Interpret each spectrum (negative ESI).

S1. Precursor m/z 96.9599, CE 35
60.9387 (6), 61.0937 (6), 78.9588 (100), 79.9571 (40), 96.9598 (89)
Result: Likely inorganic or metal-containing ion. Confidence 0.65. The spectrum may be mixed. Eluted at 774 s.

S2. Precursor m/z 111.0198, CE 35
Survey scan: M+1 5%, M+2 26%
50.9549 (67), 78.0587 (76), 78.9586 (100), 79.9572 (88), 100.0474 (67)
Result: Likely inorganic or metal-containing ion. Confidence 0.65. Eluted at 774 s.

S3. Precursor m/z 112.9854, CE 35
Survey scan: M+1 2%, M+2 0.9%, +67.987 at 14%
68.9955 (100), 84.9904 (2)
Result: [M-H]- of C2HF3O2; best candidate, uncertain: Trifluoroacetic acid, O=C(O)C(F)(F)F. Confidence 0.60. Eluted at 774 s.
Possible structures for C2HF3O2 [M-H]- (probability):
  Trifluoroacetic acid, O=C(O)C(F)(F)F (0.60)
  other (0.40)
Peaks:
  68.9955: CF3-

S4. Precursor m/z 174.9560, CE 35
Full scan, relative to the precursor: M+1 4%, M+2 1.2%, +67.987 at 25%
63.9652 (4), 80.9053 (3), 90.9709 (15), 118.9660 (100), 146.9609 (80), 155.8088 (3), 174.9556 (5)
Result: Probably not a sample metabolite as such: calcium adduct ion, CaC3H3O6-. Confidence 0.89. Eluted at 775 s.

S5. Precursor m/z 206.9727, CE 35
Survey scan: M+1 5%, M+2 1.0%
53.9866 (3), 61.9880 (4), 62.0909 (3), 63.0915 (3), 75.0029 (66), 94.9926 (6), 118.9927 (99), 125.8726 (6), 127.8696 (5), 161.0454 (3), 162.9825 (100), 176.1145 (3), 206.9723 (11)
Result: Likely inorganic or metal-containing ion. A better scan would help confirm this. Confidence 0.78. Eluted at 775 s.

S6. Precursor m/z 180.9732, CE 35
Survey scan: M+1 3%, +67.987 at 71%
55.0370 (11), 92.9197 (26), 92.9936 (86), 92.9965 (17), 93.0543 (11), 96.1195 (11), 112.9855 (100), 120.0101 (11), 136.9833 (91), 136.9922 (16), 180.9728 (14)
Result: Likely Trifluoroacetic acid, O=C(O)C(F)(F)F (C2HF3O2, [M-H+HCOONa]-). Another ion of the same compound would help confirm this. Confidence 0.74. Eluted at 775 s.
Peaks:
  180.9728: precursor
  136.9833: C2HF3NaO2-
  112.9855: C2F3O2-

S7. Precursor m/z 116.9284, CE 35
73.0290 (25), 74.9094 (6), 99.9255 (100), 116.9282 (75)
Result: Likely inorganic or metal-containing ion. A better scan would help confirm this. Confidence 0.78. Eluted at 775 s.

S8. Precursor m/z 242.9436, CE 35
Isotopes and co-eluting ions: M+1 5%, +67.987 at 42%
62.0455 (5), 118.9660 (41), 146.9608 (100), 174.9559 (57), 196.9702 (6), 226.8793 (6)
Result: Likely inorganic or metal-containing ion. A better scan would help confirm this. Confidence 0.78. Eluted at 775 s.

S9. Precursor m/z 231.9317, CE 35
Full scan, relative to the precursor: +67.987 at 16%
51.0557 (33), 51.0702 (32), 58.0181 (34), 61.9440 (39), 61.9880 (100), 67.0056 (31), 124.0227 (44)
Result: Likely inorganic or metal-containing ion. A better scan would help confirm this. Confidence 0.78. Eluted at 776 s.

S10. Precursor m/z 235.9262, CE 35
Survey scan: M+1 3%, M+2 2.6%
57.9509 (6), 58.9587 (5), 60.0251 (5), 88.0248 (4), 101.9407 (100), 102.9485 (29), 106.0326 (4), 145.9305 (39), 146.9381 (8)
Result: Likely inorganic or metal-containing ion. Confidence 0.80. Eluted at 776 s.

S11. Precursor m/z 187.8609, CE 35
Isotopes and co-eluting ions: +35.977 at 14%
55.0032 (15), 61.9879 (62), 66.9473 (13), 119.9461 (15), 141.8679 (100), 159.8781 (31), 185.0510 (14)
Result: Likely inorganic or metal-containing ion. A better scan would help confirm this. Confidence 0.78. Eluted at 777 s.

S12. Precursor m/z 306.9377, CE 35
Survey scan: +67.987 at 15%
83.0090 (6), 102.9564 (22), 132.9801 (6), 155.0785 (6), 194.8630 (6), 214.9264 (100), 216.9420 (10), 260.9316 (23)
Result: Likely inorganic or metal-containing ion. Confidence 0.80. Eluted at 777 s.

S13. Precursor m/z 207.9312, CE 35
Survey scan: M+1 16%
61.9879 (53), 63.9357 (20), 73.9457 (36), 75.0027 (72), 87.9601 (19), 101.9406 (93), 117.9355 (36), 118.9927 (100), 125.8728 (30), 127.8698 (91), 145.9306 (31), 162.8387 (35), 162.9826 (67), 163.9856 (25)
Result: Likely inorganic or metal-containing ion. Confidence 0.80. Eluted at 777 s.

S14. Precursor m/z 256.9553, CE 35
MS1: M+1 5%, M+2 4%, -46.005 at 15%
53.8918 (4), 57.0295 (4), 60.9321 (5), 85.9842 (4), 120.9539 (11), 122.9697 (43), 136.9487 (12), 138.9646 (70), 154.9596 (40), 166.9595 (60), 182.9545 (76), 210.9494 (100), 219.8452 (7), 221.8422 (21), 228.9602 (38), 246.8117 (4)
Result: Likely inorganic or metal-containing ion. Confidence 0.80. Eluted at 778 s.

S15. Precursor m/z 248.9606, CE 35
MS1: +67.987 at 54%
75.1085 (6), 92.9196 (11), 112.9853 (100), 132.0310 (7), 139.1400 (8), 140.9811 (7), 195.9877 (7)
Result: Likely inorganic or metal-containing ion. Confidence 0.65. Eluted at 778 s.

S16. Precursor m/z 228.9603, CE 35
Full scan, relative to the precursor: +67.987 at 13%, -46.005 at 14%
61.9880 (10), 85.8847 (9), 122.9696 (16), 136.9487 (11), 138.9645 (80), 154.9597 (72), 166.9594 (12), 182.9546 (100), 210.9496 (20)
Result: Likely inorganic or metal-containing ion. Confidence 0.80. Eluted at 778 s.

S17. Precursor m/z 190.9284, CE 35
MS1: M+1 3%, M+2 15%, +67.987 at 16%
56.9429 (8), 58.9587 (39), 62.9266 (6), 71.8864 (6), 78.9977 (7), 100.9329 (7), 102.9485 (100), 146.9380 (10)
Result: Likely inorganic or metal-containing ion. Confidence 0.80. Eluted at 778 s.

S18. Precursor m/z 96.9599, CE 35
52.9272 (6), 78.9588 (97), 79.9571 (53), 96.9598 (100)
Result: Likely inorganic or metal-containing ion. A better scan would help confirm this. Confidence 0.78. Eluted at 779 s.

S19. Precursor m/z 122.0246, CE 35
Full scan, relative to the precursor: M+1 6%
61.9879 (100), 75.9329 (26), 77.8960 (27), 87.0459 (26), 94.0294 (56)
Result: Ion formula probably C6H4NO2-. A better scan would help confirm this. Some main peaks are unassigned, so the spectrum may be mixed. Eluted at 779 s.

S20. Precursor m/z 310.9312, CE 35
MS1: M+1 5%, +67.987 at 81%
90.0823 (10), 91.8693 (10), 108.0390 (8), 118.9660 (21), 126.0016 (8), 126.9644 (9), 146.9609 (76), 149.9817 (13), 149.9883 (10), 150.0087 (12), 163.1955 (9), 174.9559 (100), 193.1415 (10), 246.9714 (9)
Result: Likely inorganic or metal-containing ion. Confidence 0.80. Eluted at 779 s.

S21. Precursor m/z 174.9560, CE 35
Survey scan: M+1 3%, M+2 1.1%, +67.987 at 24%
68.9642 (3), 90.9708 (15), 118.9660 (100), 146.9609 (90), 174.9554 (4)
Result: Probably not a sample metabolite as such: calcium adduct ion, CaC3H3O6-. Confidence 0.89. Eluted at 780 s.

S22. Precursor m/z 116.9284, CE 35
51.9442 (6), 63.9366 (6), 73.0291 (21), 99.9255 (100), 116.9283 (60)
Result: Likely inorganic or metal-containing ion. A better scan would help confirm this. Confidence 0.78. Eluted at 780 s.

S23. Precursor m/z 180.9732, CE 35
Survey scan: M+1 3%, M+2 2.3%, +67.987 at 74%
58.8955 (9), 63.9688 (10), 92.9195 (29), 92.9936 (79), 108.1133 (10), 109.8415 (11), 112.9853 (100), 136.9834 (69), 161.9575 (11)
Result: Likely inorganic or metal-containing ion. Confidence 0.80. Eluted at 780 s.

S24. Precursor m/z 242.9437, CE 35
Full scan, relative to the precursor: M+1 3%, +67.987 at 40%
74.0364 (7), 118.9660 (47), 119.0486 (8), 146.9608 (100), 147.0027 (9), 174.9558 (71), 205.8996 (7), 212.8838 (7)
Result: Likely inorganic or metal-containing ion. A better scan would help confirm this. Confidence 0.78. Eluted at 780 s.

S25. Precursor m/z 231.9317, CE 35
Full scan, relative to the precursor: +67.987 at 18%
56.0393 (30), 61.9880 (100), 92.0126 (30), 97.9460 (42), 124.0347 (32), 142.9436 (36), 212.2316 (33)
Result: Likely inorganic or metal-containing ion. A better scan would help confirm this. Confidence 0.78. Eluted at 781 s.

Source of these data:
Species: Vibrio cholerae
Mass spectrometer: Thermo Fusion Orbitrap
Method: rp neg
Strain: N16961 background
Material: bacterial cells
Data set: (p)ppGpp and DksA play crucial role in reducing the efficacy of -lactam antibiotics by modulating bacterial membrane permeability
